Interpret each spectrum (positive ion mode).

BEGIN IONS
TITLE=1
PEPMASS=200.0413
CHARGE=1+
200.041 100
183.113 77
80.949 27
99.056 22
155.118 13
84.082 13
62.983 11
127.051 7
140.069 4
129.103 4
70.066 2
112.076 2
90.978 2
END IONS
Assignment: Formula: undetermined. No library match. Observed at 39 s.

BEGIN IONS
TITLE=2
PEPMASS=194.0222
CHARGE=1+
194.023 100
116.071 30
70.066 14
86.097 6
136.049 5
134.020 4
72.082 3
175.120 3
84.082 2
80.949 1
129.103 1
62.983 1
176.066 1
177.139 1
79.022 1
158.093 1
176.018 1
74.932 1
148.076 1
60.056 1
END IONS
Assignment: Low-mass fragments fit 70.066 C4H8N+. Commonly read as 70.066 (proline immonium), though other structures fit. Formula: undetermined. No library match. Observed at 41 s.

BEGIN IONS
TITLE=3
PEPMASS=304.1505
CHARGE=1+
72.082 100 C4H10N+
70.066 46 C4H8N+
129.103 45 C6H13N2O+
86.097 45 C5H12N+
143.118 43 C7H15N2O+
171.150 20 C9H19N2O+
148.061 20 C5H10NO4+
127.087 19 C6H11N2O+
130.050 13 C5H8NO3+
183.113 13 C9H15N2O2+
201.124 13 C9H17N2O3+
175.120 12
84.082 12 C5H10N+
171.113 11 C8H15N2O2+
84.045 11 C4H6NO+
147.077 10 C5H11N2O3+
187.072 10 C7H11N2O4+
133.061 9 C4H9N2O3+
102.056 9 C4H8NO2+
157.098 9 C7H13N2O2+
155.082 9 C7H11N2O2+
110.072 8 C5H8N3+
END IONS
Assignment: [M+H]+ of C12H21N3O6; a weak lead is Val-Gly-Glu, CC(C)C(N)C(=O)NCC(=O)NC(CCC(=O)O)C(=O)O or something close to it. Observed at 44 s.
Chance of each structure for C12H21N3O6 [M+H]+: Val-Gly-Glu, CC(C)C(N)C(=O)NCC(=O)NC(CCC(=O)O)C(=O)O 0.43; Gly-Val-Glu, CC(C)C(NC(=O)CN)C(=O)NC(CCC(=O)O)C(=O)O 0.03; none of these 0.54

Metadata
Organism or sample type: Bifidobacterium longum
Instrument: Q Exactive
Sample: time: 24 h; treatment: no chemical mixture (control); method: C18 reverse phase, positive ESI, Q Exactive; extract: methanol-water 1:1; strain: ATCC 15697
Study: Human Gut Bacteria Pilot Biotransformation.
